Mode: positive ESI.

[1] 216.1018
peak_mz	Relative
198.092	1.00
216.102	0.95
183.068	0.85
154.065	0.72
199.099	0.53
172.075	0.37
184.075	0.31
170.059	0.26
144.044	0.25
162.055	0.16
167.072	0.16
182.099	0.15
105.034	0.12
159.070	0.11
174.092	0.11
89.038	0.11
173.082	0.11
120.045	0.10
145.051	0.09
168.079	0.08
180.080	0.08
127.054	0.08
Neutral losses: H2O to 198.092, CH4O to 184.075, C2H2O to 174.092, C2H6O to 170.059. Fragments with one fitting formula: 89.038 C7H5+. Formula candidates: C13H14NO2+ 0.95. Top candidate: [M+H]+ of C13H13NO2. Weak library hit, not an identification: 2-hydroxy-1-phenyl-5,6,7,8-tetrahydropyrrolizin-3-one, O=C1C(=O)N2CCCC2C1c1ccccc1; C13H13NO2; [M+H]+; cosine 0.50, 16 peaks. RT = 585 s

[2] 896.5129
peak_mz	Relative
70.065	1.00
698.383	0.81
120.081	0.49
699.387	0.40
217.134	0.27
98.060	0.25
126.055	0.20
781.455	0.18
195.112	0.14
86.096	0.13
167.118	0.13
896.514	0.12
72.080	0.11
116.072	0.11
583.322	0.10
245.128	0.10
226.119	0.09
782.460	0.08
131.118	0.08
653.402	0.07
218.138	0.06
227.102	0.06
Fragments with one fitting formula: 131.118 C6H15N2O+, 126.055 C6H8NO2+, 120.081 C8H10N+, 98.060 C5H8NO+, 86.096 C5H12N+, 72.080 C4H10N+, 70.065 C4H8N+. Possible markers: 120.081 (phenylalanine immonium), 70.065 (proline immonium). RT = 587 s

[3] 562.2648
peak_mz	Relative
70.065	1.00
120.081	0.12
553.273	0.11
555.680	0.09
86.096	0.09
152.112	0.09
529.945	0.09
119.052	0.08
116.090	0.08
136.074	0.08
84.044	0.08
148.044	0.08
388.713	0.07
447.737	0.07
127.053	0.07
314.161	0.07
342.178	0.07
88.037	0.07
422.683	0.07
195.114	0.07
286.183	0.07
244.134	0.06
Fragments with one fitting formula: 120.081 C8H10N+, 86.096 C5H12N+, 84.044 C4H6NO+, 70.065 C4H8N+. Possible markers: 70.065 (proline immonium). RT = 588 s

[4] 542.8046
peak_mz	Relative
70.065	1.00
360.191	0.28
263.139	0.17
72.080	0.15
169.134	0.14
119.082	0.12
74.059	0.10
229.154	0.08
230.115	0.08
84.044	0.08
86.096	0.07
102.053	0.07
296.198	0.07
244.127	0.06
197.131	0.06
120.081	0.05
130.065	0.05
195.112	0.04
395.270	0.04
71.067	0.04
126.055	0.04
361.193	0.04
Fragments with one fitting formula: 169.134 C9H17N2O+, 120.081 C8H10N+, 84.044 C4H6NO+, 70.065 C4H8N+. Possible markers: 70.065 (proline immonium). RT = 588 s

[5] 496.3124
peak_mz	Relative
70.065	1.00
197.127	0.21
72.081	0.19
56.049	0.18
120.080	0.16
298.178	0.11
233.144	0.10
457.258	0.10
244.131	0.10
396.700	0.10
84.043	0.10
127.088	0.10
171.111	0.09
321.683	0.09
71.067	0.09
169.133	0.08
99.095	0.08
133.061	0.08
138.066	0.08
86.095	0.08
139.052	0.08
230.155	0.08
Tentative composition C24H42N5O6+. (p = 0.58). RT = 593 s

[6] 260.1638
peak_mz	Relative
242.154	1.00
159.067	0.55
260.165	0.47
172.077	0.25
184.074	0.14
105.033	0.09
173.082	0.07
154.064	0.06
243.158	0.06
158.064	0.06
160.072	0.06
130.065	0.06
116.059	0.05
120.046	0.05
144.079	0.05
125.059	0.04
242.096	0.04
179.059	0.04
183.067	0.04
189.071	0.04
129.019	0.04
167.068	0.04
Neutral losses: H2O to 242.154. Fragments with one fitting formula: 159.067 C8H7N4+, 130.065 C9H8N+. RT = 594 s

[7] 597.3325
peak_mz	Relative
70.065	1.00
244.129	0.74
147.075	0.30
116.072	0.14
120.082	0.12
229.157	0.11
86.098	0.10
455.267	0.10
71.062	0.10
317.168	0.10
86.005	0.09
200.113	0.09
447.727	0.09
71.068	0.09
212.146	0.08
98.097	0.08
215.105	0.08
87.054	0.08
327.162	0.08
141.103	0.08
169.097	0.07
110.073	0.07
Fragments with one fitting formula: 98.097 C6H12N+, 70.065 C4H8N+. Possible markers: 70.065 (proline immonium). RT = 597 s

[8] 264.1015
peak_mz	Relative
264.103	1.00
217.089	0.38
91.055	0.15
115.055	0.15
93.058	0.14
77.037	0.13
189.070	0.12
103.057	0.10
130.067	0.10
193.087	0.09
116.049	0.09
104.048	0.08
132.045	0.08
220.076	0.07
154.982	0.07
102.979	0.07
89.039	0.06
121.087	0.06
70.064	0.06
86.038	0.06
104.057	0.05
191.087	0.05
Neutral losses: C2H5NO2 to 189.070. Tentative composition C17H14NO2+. RT = 604 s

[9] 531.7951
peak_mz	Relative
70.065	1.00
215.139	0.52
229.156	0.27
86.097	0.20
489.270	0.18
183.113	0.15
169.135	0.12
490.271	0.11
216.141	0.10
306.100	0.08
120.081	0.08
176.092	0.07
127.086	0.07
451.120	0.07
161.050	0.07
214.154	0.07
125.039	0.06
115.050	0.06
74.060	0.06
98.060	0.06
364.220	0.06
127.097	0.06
Fragments with one fitting formula: 120.081 C8H10N+, 115.050 C4H7N2O2+, 98.060 C5H8NO+, 86.097 C5H12N+, 74.060 C3H8NO+. Possible markers: 86.097 (leucine or isoleucine immonium). RT = 606 s

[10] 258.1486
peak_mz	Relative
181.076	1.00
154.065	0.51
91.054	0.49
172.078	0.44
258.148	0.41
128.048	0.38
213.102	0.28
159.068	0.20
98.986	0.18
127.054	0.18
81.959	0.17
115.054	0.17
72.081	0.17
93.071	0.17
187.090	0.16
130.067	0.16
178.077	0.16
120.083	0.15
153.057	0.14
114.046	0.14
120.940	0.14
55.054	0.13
C16H20NO2+; most likely C16H19NO2 as [M+H]+. No structure assigned. Much of the strong signal is not assigned to this ion. RT = 610 s

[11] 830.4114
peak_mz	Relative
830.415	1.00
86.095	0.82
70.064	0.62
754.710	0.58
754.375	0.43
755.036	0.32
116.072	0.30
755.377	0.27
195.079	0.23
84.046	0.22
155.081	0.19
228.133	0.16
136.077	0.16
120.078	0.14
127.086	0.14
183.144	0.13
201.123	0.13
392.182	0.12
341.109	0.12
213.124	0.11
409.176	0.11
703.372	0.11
Unassigned. RT = 611 s

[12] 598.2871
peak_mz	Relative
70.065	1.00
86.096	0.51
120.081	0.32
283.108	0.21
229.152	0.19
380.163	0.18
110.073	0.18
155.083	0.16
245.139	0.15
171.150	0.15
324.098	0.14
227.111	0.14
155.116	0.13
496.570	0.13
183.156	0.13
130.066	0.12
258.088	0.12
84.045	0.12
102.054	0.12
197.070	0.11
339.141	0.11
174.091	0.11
Tentative composition C30H40N5O8+. (p = 0.60). RT = 613 s

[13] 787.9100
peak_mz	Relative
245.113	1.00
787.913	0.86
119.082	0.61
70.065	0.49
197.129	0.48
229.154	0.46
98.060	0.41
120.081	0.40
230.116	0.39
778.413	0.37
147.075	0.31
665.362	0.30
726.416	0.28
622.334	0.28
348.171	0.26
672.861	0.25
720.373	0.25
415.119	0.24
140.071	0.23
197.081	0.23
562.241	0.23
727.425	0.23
Fragments with one fitting formula: 140.071 C7H10NO2+, 120.081 C8H10N+, 119.082 C4H11N2O2+, 70.065 C4H8N+. Possible markers: 120.081 (phenylalanine immonium), 70.065 (proline immonium). RT = 614 s

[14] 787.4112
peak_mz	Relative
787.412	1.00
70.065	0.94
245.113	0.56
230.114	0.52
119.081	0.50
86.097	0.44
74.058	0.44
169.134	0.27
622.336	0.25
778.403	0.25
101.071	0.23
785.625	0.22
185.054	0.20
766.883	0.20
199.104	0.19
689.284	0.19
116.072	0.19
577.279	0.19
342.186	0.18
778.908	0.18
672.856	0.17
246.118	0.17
Fragments with one fitting formula: 169.134 C9H17N2O+, 119.081 C4H11N2O2+, 101.071 C4H9N2O+, 86.097 C5H12N+. Possible markers: 86.097 (leucine or isoleucine immonium). RT = 614 s

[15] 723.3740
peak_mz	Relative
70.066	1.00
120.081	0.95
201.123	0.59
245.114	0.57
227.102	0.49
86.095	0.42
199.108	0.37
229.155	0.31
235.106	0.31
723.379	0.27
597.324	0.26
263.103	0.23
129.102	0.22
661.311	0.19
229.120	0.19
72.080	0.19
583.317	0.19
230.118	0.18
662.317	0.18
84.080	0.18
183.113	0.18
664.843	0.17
Fragments with one fitting formula: 129.102 C6H13N2O+, 120.081 C8H10N+, 72.080 C4H10N+, 70.066 C4H8N+. Possible markers: 120.081 (phenylalanine immonium), 70.066 (proline immonium). RT = 615 s

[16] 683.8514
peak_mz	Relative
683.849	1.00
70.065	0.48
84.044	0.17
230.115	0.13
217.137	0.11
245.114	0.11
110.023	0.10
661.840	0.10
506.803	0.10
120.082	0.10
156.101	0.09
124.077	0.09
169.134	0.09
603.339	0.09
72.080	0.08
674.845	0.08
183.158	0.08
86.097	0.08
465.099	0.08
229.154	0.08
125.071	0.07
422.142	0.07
Fragments with one fitting formula: 169.134 C9H17N2O+, 125.071 C6H9N2O+, 86.097 C5H12N+, 84.044 C4H6NO+, 72.080 C4H10N+, 70.065 C4H8N+. Possible markers: 86.097 (leucine or isoleucine immonium), 84.044 (glutamate or glutamine fragment), 70.065 (proline immonium). RT = 618 s

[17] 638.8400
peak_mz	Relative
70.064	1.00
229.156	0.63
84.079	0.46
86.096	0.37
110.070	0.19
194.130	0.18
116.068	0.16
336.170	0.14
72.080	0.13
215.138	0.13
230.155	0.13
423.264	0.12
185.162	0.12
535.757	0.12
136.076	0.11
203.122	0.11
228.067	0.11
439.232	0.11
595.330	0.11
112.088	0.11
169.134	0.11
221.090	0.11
Fragments with one fitting formula: 169.134 C9H17N2O+, 136.076 C8H10NO+, 86.096 C5H12N+. Possible markers: 86.096 (leucine or isoleucine immonium). RT = 618 s

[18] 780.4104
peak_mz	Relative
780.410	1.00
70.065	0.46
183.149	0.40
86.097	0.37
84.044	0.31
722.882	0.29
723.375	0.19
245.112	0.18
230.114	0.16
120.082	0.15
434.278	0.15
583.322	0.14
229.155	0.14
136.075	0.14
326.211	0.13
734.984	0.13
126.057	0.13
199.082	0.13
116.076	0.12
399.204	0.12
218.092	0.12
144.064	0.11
Fragments with one fitting formula: 84.044 C4H6NO+, 70.065 C4H8N+. Possible markers: 84.044 (glutamate or glutamine fragment), 70.065 (proline immonium). RT = 619 s

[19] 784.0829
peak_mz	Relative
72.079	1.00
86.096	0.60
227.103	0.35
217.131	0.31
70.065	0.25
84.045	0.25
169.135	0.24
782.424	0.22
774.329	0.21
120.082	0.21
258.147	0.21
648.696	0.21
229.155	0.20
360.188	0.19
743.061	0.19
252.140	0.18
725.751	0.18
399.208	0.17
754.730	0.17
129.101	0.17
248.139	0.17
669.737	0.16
Fragments with one fitting formula: 84.045 C4H6NO+, 70.065 C4H8N+. Possible markers: 84.045 (glutamate or glutamine fragment), 70.065 (proline immonium). RT = 624 s

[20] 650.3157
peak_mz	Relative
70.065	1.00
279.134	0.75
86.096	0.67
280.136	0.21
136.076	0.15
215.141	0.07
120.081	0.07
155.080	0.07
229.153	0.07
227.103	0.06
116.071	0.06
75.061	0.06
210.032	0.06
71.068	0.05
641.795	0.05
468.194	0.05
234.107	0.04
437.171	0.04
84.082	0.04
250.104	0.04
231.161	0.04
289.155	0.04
Tentative composition C34H44N5O8+. (p = 0.57). RT = 628 s

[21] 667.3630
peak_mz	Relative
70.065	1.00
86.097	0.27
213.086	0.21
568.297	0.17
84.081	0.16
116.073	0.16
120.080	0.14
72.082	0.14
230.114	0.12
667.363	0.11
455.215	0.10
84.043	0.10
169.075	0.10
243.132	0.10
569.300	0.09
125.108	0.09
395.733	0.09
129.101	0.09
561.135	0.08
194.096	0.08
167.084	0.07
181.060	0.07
Fragments with one fitting formula: 125.108 C7H13N2+, 86.097 C5H12N+, 84.081 C5H10N+, 70.065 C4H8N+. Possible markers: 86.097 (leucine or isoleucine immonium), 84.081 (lysine or pipecolate immonium), 70.065 (proline immonium). RT = 636 s

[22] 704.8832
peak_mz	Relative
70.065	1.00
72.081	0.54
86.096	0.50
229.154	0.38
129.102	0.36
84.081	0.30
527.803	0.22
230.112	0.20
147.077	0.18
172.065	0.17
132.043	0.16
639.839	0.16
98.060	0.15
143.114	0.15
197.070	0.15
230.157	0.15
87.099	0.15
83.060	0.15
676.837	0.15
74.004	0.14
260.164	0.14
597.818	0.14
Fragments with one fitting formula: 147.077 C5H11N2O3+, 129.102 C6H13N2O+, 84.081 C5H10N+, 72.081 C4H10N+, 70.065 C4H8N+. Possible markers: 84.081 (lysine or pipecolate immonium), 70.065 (proline immonium). RT = 639 s

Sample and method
Organism: Pseudomonas aeruginosa
Acquired on: timsTOF Pro
Sample: medium: LB medium; material: bacterial cell pellet; time: grown to OD600 about 2; extract: methanol; method: reversed-phase C18 LC-MS, ESI positive, timsTOF Pro; strain: isolate MHH17704
Dataset: Pseudomonas aeruginosa clinical isolates
Repository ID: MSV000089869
